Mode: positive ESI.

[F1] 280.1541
mz 60.0812 intens 68 "C3H10N+", mz 77.0679 intens 35, mz 83.8785 intens 38, mz 85.0285 intens 1000 "C4H5O2+ (loss of C11H17NO2)", mz 88.0349 intens 42, mz 145.9028 intens 41
mz 203.8669 intens 43, mz 234.1082 intens 44, mz 280.1530 intens 393 "C15H22NO4+ precursor"
Tentative composition C15H22NO4+. Confidence 0.88. Observed at 2.2 min.

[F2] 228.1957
mz 67.0546 intens 256 "C5H7+ (loss of C8H19NO2)", mz 69.0701 intens 232 "C5H9+ (loss of C8H17NO2)", mz 81.0698 intens 389 "C6H9+ (loss of C7H17NO2)", mz 95.0856 intens 594 "C7H11+ (loss of C6H15NO2)", mz 109.1012 intens 1000 "C8H13+ (loss of C5H13NO2)", mz 129.8823 intens 230
mz 212.0655 intens 327
Likely formula C13H22O2 ([M+NH4]+, ion C13H26NO2+). A better scan would help confirm this. Confidence 0.81. Observed at 4.6 min.
Candidates for C13H22O2 [M+NH4]+, with the chance of each: 1,5-Dimethyl-1-vinylhex-4-enyl propionate, C=CC(C)(CCC=C(C)C)OC(=O)CC: 0.13; 2-(2,2-dimethyl-6-methylidenecyclohexyl)ethyl acetate, C=C1CCCC(C)(C)C1CCOC(C)=O: 0.04; other: 0.83

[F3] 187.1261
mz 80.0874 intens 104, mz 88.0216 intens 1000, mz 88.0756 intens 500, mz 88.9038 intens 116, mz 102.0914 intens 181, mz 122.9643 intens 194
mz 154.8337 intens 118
Unknown. Observed at 5.5 min.

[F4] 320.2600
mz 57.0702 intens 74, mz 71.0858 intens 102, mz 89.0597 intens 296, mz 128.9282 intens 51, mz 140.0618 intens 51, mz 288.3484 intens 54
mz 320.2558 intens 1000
Fragments with one fitting formula: 89.0597 C4H9O2+, 71.0858 C5H11+, 57.0702 C4H9+. Commonly read as 89.0597 (polyethylene glycol unit), though other structures fit. Observed at 5.9 min.

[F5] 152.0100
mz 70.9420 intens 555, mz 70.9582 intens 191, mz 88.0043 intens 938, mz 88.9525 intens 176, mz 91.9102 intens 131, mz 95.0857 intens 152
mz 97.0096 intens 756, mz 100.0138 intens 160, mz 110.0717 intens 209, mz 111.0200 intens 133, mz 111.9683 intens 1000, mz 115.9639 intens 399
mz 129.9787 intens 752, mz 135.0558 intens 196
Unassigned. Observed at 8.3 min.

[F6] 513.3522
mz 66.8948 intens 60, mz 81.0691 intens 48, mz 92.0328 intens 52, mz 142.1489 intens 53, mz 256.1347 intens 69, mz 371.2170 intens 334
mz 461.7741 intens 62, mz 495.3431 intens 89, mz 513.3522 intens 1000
Formula candidates: C27H49N2O7+ (38% of fragment height). If right, neutral C27H48N2O7, [M+H]+. Under C27H49N2O7+: main product ions: 495.3431 C27H47N2O6+, 371.2170 C18H31N2O6+, 81.0691 C6H9+. Losses from the precursor: H2O to 495.3431. Observed at 8.3 min.

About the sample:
Organism or sample type: Homo sapiens
Mass spectrometer: Q Exactive
Study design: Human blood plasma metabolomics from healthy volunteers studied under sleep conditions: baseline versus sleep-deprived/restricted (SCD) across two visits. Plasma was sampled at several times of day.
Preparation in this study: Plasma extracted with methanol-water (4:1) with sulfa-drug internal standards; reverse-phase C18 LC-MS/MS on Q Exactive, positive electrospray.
Method: C18 positive mode Q Exactive
Clinical group: sleep deprivation
Time: Visit2
Material: blood plasma
Extract: methanol-water (4:1)
Sampling clock time: 5:20
Title: ONR Primary - Human-Plasma
Tags: GNPS, metabolomics, sleep, humans
